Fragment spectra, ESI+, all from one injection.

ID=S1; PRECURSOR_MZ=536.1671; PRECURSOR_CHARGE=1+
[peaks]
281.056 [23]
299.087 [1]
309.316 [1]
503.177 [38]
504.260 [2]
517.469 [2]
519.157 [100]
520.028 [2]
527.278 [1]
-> Likely siloxane background ion. A better scan would help confirm this. RT = 5.6 min

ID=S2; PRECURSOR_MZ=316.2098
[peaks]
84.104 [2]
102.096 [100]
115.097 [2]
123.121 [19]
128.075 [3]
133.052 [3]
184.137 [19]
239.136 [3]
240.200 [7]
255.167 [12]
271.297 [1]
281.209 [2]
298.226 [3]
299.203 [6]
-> The ion is C16H30NO5+. A better scan would help confirm this. Some main peaks are unassigned, so the spectrum may be mixed. RT = 4.5 min

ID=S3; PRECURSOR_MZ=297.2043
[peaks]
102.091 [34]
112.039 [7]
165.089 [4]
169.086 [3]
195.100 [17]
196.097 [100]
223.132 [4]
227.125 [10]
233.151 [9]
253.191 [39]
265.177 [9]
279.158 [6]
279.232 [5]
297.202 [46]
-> Best ion formula, uncertain: C17H29O4+. This spectrum alone may not be enough to confirm it. Some main peaks are unassigned, so the spectrum may be mixed. RT = 5.9 min

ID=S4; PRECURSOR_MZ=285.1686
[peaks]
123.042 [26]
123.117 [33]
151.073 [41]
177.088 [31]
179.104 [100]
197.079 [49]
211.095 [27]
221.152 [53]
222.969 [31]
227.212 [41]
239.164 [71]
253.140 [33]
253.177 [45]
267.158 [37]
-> Neutral losses: H2O to 267.158, CH2O2 to 239.164, CH2O2 + H2O to 221.152, C6H10O5 to 123.117. By mass alone: 123.117 C9H15+. RT = 4.6 min

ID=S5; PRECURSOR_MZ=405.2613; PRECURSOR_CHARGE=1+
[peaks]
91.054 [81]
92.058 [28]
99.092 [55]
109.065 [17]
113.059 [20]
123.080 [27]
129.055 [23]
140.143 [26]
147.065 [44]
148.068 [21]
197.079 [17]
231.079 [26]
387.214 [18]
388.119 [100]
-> By mass alone: 140.143 C9H18N+, 99.092 C5H11N2+, 91.054 C7H7+. Commonly read as 91.054 (benzyl or tropylium), though other structures fit. RT = 6.0 min

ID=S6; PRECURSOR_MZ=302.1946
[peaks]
97.065 [9] C6H9O+
99.044 [21] C5H7O2+
101.060 [10] C5H9O2+
102.091 [28] C5H12NO+
113.060 [7] C6H9O2+
121.101 [8] C9H13+
123.080 [13] C8H11O+
123.117 [7] C9H15+
127.075 [7] C7H11O2+
137.096 [9] C9H13O+
139.075 [9] C8H11O2+
169.085 [9] C9H13O3+
202.144 [27] C10H20NO3+
302.196 [100] C15H28NO5+ precursor
-> Ion C15H28NO5+, likely [M+H]+ of C15H27NO5; structure open. RT = 4.6 min

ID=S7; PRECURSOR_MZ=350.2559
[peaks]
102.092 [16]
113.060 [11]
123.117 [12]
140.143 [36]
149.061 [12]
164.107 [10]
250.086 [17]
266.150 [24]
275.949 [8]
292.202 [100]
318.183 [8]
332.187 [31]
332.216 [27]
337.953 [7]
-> By mass alone: 140.143 C9H18N+, 123.117 C9H15+. RT = 5.7 min

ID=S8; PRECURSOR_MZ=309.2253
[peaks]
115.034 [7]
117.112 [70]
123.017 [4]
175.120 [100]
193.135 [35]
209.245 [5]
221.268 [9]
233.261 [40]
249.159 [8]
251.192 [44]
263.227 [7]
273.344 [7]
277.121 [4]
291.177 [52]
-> Best ion formula, uncertain: C15H33O6+. A better scan would help confirm this. Some main peaks are unassigned, so the spectrum may be mixed. RT = 4.6 min

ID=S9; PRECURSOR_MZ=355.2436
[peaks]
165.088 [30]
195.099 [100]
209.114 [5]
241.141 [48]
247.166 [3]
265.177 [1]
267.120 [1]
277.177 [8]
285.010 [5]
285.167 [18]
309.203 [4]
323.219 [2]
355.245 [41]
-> Ranked ion formulas (unconfirmed): C15H35N2O7+ (88% of fragment height). RT = 4.7 min

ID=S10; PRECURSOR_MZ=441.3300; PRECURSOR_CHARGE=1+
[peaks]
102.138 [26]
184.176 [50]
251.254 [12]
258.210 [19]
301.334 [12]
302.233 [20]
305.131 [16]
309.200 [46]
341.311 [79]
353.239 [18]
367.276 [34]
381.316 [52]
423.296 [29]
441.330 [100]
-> Best ion formula, uncertain: C24H45N2O5+. A better scan would help confirm this. RT = 5.0 min

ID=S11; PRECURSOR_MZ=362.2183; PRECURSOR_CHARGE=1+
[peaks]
91.054 [47] C7H7+
92.058 [29]
95.085 [17] C7H11+
97.065 [94] C6H9O+
99.044 [100] C5H7O2+
101.060 [29] C5H9O2+
111.080 [32] C7H11O+
113.060 [80] C6H9O2+
115.075 [35] C6H11O2+
123.080 [42] C8H11O+
141.092 [25] C8H13O2+
157.086 [32] C8H13O3+
318.177 [22]
344.189 [19]
-> Ion C17H32NO7+, likely [M+NH4]+ of C17H28O7; structure open. RT = 5.5 min.
Possible structures for C17H28O7 [M+NH4]+ (probability): C=C(C)C(O)(C1COC(C)(C)O1)C(OC(C)=O)C1COC(C)(C)O1, p=0.06; Monic acid A, CC(=CC(=O)O)CC1OCC(CC2OC2C(C)C(C)O)C(O)C1O, p=0.05; not listed, p=0.89

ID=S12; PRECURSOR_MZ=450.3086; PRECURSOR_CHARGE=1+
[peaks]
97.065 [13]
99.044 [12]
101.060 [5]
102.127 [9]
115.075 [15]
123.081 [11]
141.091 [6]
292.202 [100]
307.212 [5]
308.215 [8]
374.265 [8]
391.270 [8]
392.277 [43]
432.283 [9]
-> By mass alone: 102.127 C6H16N+. RT = 5.9 min

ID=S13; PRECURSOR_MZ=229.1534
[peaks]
96.081 [43] C6H10N+
109.101 [25] C8H13+
123.117 [31] C9H15+
127.039 [35] C6H7O3+
135.044 [34]
154.122 [26] C9H16NO+ (loss of C2H5NO2)
155.070 [100] C8H11O3+ (loss of C3H10N2)
169.133 [74] C9H17N2O+ (loss of C2H4O2)
173.096 [42]
187.111 [30]
193.122 [39]
201.054 [34]
201.090 [29]
201.127 [40]
-> Best ion formula, uncertain: C11H21N2O3+. This spectrum alone may not be enough to confirm it. RT = 5.1 min

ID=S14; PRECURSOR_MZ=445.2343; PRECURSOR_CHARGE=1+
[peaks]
123.042 [28]
149.045 [28] C5H9O5+
195.138 [95] C12H19O2+
196.141 [30]
233.150 [47] C10H21N2O4+
239.125 [30] C8H19N2O6+
253.141 [25] C9H21N2O6+
255.119 [42]
295.190 [100] C17H27O4+
296.194 [52]
329.157 [34]
341.017 [30]
359.029 [87]
445.238 [31] C24H33N2O6+ precursor
-> Best ion formula, uncertain: C24H33N2O6+. This spectrum alone may not be enough to confirm it. RT = 6.3 min.
Possible structures for C24H32N2O6 [M+H]+ (probability): JBIR-94, COc1cc(CCC(=O)NCCCCNC(=O)CCc2ccc(O)c(OC)c2)ccc1O, p=0.30; not listed, p=0.70

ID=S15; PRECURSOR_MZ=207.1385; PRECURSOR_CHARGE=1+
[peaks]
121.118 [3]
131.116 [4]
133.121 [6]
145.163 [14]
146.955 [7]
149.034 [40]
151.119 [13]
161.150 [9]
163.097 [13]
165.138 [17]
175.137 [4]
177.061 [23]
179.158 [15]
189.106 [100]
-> The ion is C13H19O2+. A better scan would help confirm this. Some main peaks are unassigned, so the spectrum may be mixed. RT = 5.6 min

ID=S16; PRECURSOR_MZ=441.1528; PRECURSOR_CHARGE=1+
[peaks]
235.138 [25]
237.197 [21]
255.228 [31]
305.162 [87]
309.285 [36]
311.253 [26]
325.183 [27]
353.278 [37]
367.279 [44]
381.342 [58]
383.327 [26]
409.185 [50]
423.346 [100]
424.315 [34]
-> The ion is C22H26NaO8+. A better scan would help confirm this. Some main peaks are unassigned, so the spectrum may be mixed. RT = 6.1 min

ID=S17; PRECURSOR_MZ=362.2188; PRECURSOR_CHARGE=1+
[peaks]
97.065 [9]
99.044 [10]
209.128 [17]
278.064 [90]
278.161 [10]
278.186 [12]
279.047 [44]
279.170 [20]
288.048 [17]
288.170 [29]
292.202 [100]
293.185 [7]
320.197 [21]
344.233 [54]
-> Best ion formula, uncertain: C17H32NO7+. This spectrum alone may not be enough to confirm it. RT = 6.6 min

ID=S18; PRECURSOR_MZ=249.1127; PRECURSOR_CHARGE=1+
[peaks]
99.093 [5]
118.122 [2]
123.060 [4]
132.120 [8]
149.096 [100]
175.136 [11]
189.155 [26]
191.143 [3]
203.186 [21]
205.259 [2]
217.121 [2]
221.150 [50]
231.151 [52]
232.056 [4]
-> Best ion formula, uncertain: C14H17O4+. Some main peaks are unassigned, so the spectrum may be mixed. RT = 5.8 min

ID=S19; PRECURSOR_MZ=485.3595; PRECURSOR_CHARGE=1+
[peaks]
102.092 [21] C5H12NO+
123.117 [1] C9H15+
128.107 [1] C7H14NO+
184.170 [4] C11H22NO+
195.099 [1]
302.197 [11] C15H28NO5+
424.306 [1]
485.358 [100] C26H49N2O6+ precursor
-> [M+H]+ of C26H48N2O6, probably CC1(C)CC(OC(=O)CCC(=O)OC2CC(C)(C)N(CCO)C(C)(C)C2)CC(C)(C)N1CCO. Class: Piperidines. RT = 5.4 min.
Possible structures for C26H48N2O6 [M+H]+ (probability): CC1(C)CC(OC(=O)CCC(=O)OC2CC(C)(C)N(CCO)C(C)(C)C2)CC(C)(C)N1CCO, p=0.71; CCON1C(C)(C)CC(OC(=O)CCC(=O)OC2CC(C)(C)N(OCC)C(C)(C)C2)CC1(C)C, p=0.04; not listed, p=0.25

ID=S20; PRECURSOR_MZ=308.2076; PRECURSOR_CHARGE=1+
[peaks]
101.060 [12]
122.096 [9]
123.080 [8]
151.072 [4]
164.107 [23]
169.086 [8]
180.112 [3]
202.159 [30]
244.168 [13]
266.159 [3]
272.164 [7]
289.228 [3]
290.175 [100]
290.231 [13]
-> Ranked ion formulas (unconfirmed): C14H30NO6+ (68% of fragment height). RT = 5.5 min

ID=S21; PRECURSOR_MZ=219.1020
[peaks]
123.117 [3]
135.102 [6]
145.101 [3]
149.042 [16]
150.121 [3]
159.108 [5]
161.102 [8]
163.140 [3]
173.063 [21]
175.186 [6]
177.090 [10] C11H13O2+ (loss of C2H2O)
191.134 [17]
201.092 [100] C13H13O2+ (loss of H2O)
201.884 [6]
-> Best ion formula, uncertain: C13H15O3+. RT = 6.4 min

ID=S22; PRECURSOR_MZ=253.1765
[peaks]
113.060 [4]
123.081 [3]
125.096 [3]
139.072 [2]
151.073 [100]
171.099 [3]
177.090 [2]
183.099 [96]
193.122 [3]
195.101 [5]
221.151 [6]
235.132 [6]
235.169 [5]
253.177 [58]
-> Ranked ion formulas (unconfirmed): C10H25N2O5+ (66% of fragment height). RT = 5.0 min

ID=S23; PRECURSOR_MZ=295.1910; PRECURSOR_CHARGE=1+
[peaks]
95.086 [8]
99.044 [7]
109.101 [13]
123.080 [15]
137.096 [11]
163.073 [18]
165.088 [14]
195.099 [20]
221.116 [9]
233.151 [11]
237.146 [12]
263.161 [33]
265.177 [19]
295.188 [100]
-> Ion C17H27O4+, likely [M+H]+ of C17H26O4; structure open. RT = 5.8 min

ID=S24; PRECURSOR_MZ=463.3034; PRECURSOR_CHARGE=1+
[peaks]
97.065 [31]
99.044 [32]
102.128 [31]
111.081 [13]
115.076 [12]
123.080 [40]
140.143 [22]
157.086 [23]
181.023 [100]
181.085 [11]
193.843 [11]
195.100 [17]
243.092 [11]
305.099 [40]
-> By mass alone: 140.143 C9H18N+, 102.128 C6H16N+. RT = 6.1 min

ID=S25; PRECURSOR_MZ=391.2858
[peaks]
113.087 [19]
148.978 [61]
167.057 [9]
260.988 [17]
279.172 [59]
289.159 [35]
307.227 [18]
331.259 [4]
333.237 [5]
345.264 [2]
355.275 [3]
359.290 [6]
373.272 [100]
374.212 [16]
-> Best ion formula, uncertain: C24H39O4+. Some main peaks are unassigned, so the spectrum may be mixed. RT = 5.7 min

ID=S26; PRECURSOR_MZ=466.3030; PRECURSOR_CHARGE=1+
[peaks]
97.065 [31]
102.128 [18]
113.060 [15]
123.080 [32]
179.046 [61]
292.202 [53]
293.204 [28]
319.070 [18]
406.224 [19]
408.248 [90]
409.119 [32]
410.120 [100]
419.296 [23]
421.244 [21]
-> Neutral losses: C2H7N to 421.244. By mass alone: 102.128 C6H16N+. RT = 6.2 min

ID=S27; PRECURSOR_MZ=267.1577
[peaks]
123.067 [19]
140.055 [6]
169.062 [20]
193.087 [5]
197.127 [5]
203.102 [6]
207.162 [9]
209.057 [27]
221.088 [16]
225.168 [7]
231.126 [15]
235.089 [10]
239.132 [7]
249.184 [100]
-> Best ion formula, uncertain: C15H23O4+. A better scan would help confirm this. Some main peaks are unassigned, so the spectrum may be mixed. RT = 5.2 min

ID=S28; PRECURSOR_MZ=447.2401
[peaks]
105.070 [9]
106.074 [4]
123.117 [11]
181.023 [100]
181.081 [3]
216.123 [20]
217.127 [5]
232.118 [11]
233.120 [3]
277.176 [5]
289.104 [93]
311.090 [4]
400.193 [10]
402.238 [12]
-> By mass alone: 123.117 C9H15+, 105.070 C8H9+. RT = 6.6 min

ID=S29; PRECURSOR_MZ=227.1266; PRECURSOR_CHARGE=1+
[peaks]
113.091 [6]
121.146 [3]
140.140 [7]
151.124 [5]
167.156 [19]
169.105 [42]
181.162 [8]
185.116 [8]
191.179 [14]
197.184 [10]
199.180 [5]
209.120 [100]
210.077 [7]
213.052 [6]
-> The ion is C12H19O4+. A better scan would help confirm this. RT = 4.8 min

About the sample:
Source: Homo sapiens
Mass spectrometer: LTQ Orbitrap Velos
This injection: treatment: icMERS-CoV infection; time: 48 h; material: primary lung fibroblasts; method: lipidomics LC-MS/MS, HSST3 column, positive mode
Study: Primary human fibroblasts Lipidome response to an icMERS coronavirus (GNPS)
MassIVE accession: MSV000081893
